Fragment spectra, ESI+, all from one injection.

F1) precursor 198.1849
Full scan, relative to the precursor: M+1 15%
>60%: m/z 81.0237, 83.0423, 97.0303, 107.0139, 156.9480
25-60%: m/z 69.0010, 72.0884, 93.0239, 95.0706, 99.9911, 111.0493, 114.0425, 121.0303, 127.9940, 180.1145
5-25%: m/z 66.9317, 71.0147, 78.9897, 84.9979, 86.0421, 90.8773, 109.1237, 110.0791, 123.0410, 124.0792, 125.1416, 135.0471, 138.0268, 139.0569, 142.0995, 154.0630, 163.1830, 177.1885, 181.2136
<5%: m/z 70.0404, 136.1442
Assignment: Tentative composition C12H24NO+. This scan alone may not settle the call. Much of the strong signal is not assigned to this ion. Retention 8.5 min. CE 35.

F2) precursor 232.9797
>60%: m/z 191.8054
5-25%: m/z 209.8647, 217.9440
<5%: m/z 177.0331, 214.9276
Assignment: Reads as inorganic or metal-containing ion. (p = 0.65). Retention 8.6 min. CE 35.

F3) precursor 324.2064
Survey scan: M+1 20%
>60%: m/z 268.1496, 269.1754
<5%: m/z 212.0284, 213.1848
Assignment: Tentative composition C20H26N3O+. This scan alone may not settle the call. Retention 8.7 min. CE 35.

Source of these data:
Listed for the study as a whole: Petroselinum crispum, blank sample
Mass spectrometer: LTQ-FT (Thermo Fisher Scientific)
This injection: cultivar: Paramount; treatment: cultivation shelf grown, 34S labeled; tissue: shoot
Title: LC-MS analysis of parsley
